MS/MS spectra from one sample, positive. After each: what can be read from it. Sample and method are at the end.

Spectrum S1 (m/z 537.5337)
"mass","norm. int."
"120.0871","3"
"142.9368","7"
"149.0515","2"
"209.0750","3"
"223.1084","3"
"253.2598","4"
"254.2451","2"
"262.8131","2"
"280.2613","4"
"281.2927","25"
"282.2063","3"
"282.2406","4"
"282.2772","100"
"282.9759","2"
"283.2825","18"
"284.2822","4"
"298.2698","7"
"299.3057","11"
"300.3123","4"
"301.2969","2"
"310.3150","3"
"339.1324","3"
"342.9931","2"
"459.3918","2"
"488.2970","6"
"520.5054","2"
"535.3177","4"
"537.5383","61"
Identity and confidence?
Formula candidates: C34H69N2O2+ 0.80. If right, neutral C34H68N2O2, [M+H]+. If C34H69N2O2+: main product ions: 299.3057 C18H39N2O+, 298.2698 C18H36NO2+, 282.2772 C18H36NO+, 281.2927 C18H37N2+, 280.2613 C18H34NO+, 253.2598 C16H33N2+. Elutes at 14.4 min.

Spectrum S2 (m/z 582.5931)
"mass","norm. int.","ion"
"87.0440","1",""
"138.0420","2",""
"142.0429","1",""
"195.9352","2",""
"218.1887","1",""
"281.2946","24","C18H37N2+"
"282.2244","2",""
"282.2776","100","C18H36NO+"
"283.2826","21",""
"284.2814","2",""
"285.7396","2",""
"299.1183","1",""
"299.3041","37","C18H39N2O+"
"300.3030","8",""
"301.3134","1",""
"310.3066","2",""
"327.3266","1",""
"338.0852","1",""
"416.6525","2",""
"441.7923","1",""
"504.1122","1",""
"537.4523","2",""
"537.5386","66",""
"538.5356","16",""
"539.5345","5",""
"540.2948","1",""
"540.5581","1",""
"580.4144","2",""
Which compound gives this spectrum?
Tentatively N-[2-(hexadecanoylamino)ethyl]octadecanamide, CCCCCCCCCCCCCCCCCC(=O)NCCNC(=O)CCCCCCCCCCCCCCC or a related isomer (C36H72N2O2, [M+NH4]+). Confidence 0.70. Elutes at 14.4 min.
Ranked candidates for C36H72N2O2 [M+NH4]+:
- N-[2-(hexadecanoylamino)ethyl]octadecanamide, CCCCCCCCCCCCCCCCCC(=O)NCCNC(=O)CCCCCCCCCCCCCCC (0.70)
- not listed (0.30)

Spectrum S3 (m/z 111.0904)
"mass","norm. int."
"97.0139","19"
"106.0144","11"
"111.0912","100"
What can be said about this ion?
Best ion formula, uncertain: C6H11N2+. A better scan would help confirm this. Elutes at 14.5 min.

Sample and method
Organism or sample type: Mus musculus
Acquired on: maXis
Preparation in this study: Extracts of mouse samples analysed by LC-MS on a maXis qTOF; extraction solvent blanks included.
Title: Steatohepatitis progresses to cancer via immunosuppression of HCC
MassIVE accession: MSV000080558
